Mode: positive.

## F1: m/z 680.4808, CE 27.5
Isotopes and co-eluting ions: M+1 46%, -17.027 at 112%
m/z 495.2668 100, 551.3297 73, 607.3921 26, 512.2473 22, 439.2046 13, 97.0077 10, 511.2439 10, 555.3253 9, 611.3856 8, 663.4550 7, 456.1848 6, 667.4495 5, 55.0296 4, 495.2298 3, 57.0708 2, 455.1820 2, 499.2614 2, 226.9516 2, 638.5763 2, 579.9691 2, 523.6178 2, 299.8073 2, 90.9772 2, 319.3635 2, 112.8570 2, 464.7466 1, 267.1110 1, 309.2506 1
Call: Tentatively Tris(2,4-di-tert-butylphenyl)phosphate, CC(C)(C)c1ccc(OP(=O)(Oc2ccc(C(C)(C)C)cc2C(C)(C)C)Oc2ccc(C(C)(C)C)cc2C(C)(C)C)c(C(C)(C)C)c1 (C42H63O4P, [M+NH4]+). Confidence 0.63. Observed at 11.9 min.
Assigned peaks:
- 439.2046 C26H32O4P+
- 495.2668 C30H40O4P+
- 551.3297 C34H48O4P+
- 607.3921 C38H56O4P+ (C4H11N lost)
- 663.4550 C42H64O4P+ (NH3 lost)
Chance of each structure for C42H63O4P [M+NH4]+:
- Tris(2,4-di-tert-butylphenyl)phosphate, CC(C)(C)c1ccc(OP(=O)(Oc2ccc(C(C)(C)C)cc2C(C)(C)C)Oc2ccc(C(C)(C)C)cc2C(C)(C)C)c(C(C)(C)C)c1: 63%
- not listed: 37%

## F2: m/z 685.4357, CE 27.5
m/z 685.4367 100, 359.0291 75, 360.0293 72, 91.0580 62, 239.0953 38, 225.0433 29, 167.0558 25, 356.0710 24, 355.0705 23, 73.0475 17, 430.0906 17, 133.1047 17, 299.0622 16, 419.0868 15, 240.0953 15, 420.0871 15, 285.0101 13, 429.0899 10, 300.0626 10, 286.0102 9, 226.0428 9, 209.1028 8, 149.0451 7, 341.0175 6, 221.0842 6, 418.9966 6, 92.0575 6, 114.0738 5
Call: The ion is C42H63NaO4P+. This ion alone may not settle the call. The spectrum may be mixed. Observed at 11.9 min.

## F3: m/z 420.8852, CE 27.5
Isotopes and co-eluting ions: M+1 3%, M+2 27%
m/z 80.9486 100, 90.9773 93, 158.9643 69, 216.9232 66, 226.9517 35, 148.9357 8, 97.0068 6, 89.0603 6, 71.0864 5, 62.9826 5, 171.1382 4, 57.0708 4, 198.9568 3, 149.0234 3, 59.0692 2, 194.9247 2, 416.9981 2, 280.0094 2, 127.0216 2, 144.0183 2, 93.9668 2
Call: Reads as inorganic or metal-containing ion. Confidence 0.80. Observed at 11.9 min.

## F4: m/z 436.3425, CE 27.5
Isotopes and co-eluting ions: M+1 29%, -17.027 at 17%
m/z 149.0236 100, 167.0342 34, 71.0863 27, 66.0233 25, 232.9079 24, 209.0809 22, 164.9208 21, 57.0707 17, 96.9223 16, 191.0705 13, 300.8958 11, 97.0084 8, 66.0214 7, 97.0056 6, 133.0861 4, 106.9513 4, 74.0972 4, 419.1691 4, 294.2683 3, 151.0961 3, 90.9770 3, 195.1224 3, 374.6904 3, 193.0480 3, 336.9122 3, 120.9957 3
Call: Tentatively Diisononyl phthalate, CC(C)CCCCCCOC(=O)c1ccccc1C(=O)OCCCCCCC(C)C or a related isomer (C26H42O4, [M+NH4]+). Confidence 0.56. Observed at 12.0 min.
Assigned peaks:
- 57.0707 C4H9+
- 71.0863 C5H11+
- 149.0236 C8H5O3+
- 167.0342 C8H7O4+
- 191.0705 C11H11O3+
- 209.0809 C11H13O4+
Chance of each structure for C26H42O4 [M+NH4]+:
- Diisononyl phthalate, CC(C)CCCCCCOC(=O)c1ccccc1C(=O)OCCCCCCC(C)C: 35%
- Dinonyl phthalate, CCCCCCCCCOC(=O)c1ccccc1C(=O)OCCCCCCCCC: 5%
- CCCCCCCCCCOC(=O)c1ccccc1C(=O)OC(C)CCCC(C)C: 4%
- Octyl decyl phthalate, CCCCCCCCCCOC(=O)c1ccccc1C(=O)OCCCCCCCC: 3%
- not listed: 53%

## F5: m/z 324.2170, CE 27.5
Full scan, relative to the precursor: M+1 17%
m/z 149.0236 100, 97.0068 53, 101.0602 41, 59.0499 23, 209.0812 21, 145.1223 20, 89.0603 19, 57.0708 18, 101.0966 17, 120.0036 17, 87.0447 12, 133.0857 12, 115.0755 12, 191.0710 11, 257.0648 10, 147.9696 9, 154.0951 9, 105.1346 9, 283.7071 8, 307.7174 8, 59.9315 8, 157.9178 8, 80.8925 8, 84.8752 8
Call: Ion C18H30NO4+, likely [M+NH4]+ of C18H26O4; structure open. Class: Benzene and substituted derivatives. Confidence 0.71. Observed at 12.0 min.
Assigned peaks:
- 57.0708 C4H9+
- 59.0499 C3H7O+
- 87.0447 C4H7O2+
- 101.0602 C5H9O2+
- 101.0966 C6H13O+
- 115.0755 C6H11O2+
- 145.1223 C8H17O2+
- 149.0236 C8H5O3+
- 209.0812 C11H13O4+
Chance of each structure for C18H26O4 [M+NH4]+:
- 2-O-heptyl 1-O-propyl benzene-1,2-dicarboxylate, CCCCCCCOC(=O)c1ccccc1C(=O)OCCC: 16%
- CCCOC(=O)c1ccccc1C(=O)OC(C(C)C)C(C)C: 6%
- 4-O-heptyl 1-O-propyl benzene-1,4-dicarboxylate, CCCCCCCOC(=O)c1ccc(C(=O)OCCC)cc1: 5%
- 3-O-heptyl 1-O-propyl benzene-1,3-dicarboxylate, CCCCCCCOC(=O)c1cccc(C(=O)OCCC)c1: 3%
- not listed: 70%

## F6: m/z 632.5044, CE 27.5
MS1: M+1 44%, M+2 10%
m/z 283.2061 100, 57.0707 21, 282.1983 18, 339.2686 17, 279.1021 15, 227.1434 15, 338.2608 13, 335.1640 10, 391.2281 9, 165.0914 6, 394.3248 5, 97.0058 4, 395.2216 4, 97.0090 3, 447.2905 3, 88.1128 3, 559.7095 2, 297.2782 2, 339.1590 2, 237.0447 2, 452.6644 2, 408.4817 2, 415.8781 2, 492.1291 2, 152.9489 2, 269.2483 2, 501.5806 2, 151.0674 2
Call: Candidate ion formulas, none certain: C42H66NO3+, score 0.79. Assuming C42H66NO3+: main product ions: 391.2281 C26H31O3+, 339.2686 C24H35O+, 335.1640 C22H23O3+, 283.2061 C20H27O+, 279.1021 C18H15O3+, 227.1434 C16H19O+, 165.0914 C10H13O2+, 57.0707 C4H9+. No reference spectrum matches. Observed at 12.0 min.

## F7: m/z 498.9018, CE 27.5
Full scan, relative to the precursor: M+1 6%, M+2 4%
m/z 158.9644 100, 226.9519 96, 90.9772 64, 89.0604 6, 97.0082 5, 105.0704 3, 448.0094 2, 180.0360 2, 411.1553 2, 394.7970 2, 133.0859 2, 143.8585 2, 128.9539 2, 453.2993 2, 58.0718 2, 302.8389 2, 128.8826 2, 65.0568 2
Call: Likely salt cluster ion: C7H3O10F6Na6+. Confidence 0.96. Observed at 12.0 min.

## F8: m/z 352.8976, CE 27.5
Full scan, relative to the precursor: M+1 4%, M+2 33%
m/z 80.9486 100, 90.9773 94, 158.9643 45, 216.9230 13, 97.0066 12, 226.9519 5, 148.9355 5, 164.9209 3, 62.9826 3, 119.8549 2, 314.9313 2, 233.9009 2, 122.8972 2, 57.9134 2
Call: Reads as inorganic or metal-containing ion. Confidence 0.80. Observed at 12.0 min.

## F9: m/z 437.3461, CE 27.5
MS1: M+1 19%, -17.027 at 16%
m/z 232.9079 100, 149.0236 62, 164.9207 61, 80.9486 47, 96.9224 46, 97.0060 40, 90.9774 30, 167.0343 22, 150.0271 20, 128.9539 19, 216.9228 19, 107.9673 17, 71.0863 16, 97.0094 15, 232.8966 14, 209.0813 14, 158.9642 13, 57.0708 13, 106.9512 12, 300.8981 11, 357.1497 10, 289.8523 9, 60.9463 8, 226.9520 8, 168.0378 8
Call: The ion is C26H46NO4+. What was isolated is the M+1 isotope of that ion. Observed at 12.0 min.

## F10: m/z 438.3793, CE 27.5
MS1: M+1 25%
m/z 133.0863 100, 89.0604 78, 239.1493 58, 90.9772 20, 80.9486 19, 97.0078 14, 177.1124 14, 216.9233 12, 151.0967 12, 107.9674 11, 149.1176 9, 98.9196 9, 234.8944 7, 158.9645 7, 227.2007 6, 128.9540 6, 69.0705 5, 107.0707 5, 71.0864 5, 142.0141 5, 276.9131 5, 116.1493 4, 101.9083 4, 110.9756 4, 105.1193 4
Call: Ion C23H52NO6+, likely [M+NH4]+ of C23H48O6; structure open. Class: Organooxygen compounds. Confidence 0.89. Observed at 12.0 min.
Assigned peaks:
- 69.0705 C5H9+
- 71.0864 C5H11+
- 107.0707 C4H11O3+
- 149.1176 C7H17O3+
- 151.0967 C6H15O4+
- 227.2007 C14H27O2+
- 239.1493 C10H23O6+
Chance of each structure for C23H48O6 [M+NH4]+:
- 2-[2-[2-[2-(2-tridecoxyethoxy)ethoxy]ethoxy]ethoxy]ethanol, CCCCCCCCCCCCCOCCOCCOCCOCCOCCO: 30%
- CCCCCCCCCCCC(C)OCCOCCOCCOCCOCCO (in silico): 7%
- not listed: 63%

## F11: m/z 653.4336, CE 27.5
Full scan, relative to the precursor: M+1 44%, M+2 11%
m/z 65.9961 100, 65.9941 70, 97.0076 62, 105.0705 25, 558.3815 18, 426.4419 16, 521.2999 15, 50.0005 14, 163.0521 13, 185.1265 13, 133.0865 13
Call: Fragments with one fitting formula: 133.0865 C6H13O3+, 105.0705 C8H9+. Formula: undetermined. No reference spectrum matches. Observed at 12.0 min.

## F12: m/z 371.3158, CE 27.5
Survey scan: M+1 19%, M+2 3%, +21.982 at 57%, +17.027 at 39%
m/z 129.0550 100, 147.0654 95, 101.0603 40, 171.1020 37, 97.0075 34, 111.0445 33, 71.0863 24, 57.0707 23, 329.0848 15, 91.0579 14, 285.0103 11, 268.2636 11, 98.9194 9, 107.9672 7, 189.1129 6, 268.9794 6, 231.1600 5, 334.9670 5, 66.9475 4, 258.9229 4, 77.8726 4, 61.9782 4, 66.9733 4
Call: Tentatively Di(2-ethylhexyl) adipate, CCCCC(CC)COC(=O)CCCCC(=O)OCC(CC)CCCC (C22H42O4, [M+H]+). Class: Fatty Acyls. Confidence 0.66. Observed at 12.0 min.
Assigned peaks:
- 57.0707 C4H9+
- 71.0863 C5H11+
- 101.0603 C5H9O2+
- 111.0445 C6H7O2+
- 129.0550 C6H9O3+
- 147.0654 C6H11O4+
- 171.1020 C9H15O3+
- 189.1129 C9H17O4+
- 231.1600 C12H23O4+
Chance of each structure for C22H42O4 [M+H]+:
- Di(2-ethylhexyl) adipate, CCCCC(CC)COC(=O)CCCCC(=O)OCC(CC)CCCC: 66%
- Dioctyl adipate, CCCCCCCCOC(=O)CCCCC(=O)OCCCCCCCC: 8%
- not listed: 26%

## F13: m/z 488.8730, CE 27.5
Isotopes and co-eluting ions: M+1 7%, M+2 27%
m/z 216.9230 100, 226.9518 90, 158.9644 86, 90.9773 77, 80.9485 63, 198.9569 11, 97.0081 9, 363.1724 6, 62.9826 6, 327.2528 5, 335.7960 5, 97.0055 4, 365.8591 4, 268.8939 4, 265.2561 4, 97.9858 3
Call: Reads as inorganic or metal-containing ion. Confidence 0.80. Observed at 12.0 min.

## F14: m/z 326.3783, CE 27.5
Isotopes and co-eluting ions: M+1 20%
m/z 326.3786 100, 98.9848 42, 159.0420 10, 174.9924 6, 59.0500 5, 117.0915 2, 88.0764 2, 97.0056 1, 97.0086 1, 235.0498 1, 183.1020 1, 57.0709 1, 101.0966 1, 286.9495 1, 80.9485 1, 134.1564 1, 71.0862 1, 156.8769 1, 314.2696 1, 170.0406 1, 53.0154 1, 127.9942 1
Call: Tentative composition C22H48N+. This spectrum alone may not be enough to confirm it. Observed at 12.0 min.

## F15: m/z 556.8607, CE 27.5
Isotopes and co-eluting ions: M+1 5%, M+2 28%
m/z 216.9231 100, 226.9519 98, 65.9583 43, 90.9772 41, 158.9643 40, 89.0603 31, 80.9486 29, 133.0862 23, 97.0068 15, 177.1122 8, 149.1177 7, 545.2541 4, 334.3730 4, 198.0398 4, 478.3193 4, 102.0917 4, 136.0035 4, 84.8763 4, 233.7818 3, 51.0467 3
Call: Reads as inorganic or metal-containing ion. Confidence 0.80. Observed at 12.0 min.

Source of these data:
Acquired on: Thermo Q Exactive Orbitrap
This injection: method: hexane phase; reversed phase C18; positive mode; run type: blank
Project: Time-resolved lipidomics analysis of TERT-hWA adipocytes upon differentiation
